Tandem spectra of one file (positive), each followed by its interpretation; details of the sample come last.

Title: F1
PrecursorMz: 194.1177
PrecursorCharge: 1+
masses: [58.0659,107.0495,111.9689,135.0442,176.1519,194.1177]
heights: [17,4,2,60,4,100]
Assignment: Tentatively (4-carboxyphenyl)methyl-trimethylazanium, C[N+](C)(C)Cc1ccc(C(=O)O)cc1 (C11H16NO2, [M]+). (p = 0.57). RT = 287 s.
Possible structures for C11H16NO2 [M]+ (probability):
- (4-carboxyphenyl)methyl-trimethylazanium, C[N+](C)(C)Cc1ccc(C(=O)O)cc1 (57%)
- (3-carboxyphenyl)methyl-trimethylazanium, C[N+](C)(C)Cc1cccc(C(=O)O)c1 (6%)
- none of these (37%)
Fragment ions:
- 58.0659 = C3H8N+
- 107.0495 = C7H7O+
- 135.0442 = C8H7O2+
- 194.1177 = C11H16NO2+ (precursor)

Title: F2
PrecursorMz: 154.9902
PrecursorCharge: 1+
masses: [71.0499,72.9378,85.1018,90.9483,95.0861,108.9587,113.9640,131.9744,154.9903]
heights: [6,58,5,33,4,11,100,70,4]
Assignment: Reads as inorganic or metal-containing ion. (p = 0.80). RT = 289 s

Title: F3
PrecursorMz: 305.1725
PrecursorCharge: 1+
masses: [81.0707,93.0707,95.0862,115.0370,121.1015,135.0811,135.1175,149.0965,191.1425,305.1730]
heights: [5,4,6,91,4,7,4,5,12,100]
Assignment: Tentative composition C16H26NaO4+. (p = 0.71). RT = 294 s.
Fragment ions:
- 81.0707 = C6H9+
- 93.0707 = C7H9+
- 95.0862 = C7H11+
- 115.0370 = C3H8NaO3+
- 121.1015 = C9H13+
- 135.0811 = C9H11O+
- 135.1175 = C10H15+
- 149.0965 = C10H13O+
- 305.1730 = C16H26NaO4+ (precursor)

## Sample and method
Organism: Homo sapiens
Instrument: Q Exactive
Method: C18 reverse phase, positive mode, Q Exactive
Material: cerebrospinal fluid
Extract: methanol-water (4:1)
Clinical group: Alzheimer's disease or chronic illness
Data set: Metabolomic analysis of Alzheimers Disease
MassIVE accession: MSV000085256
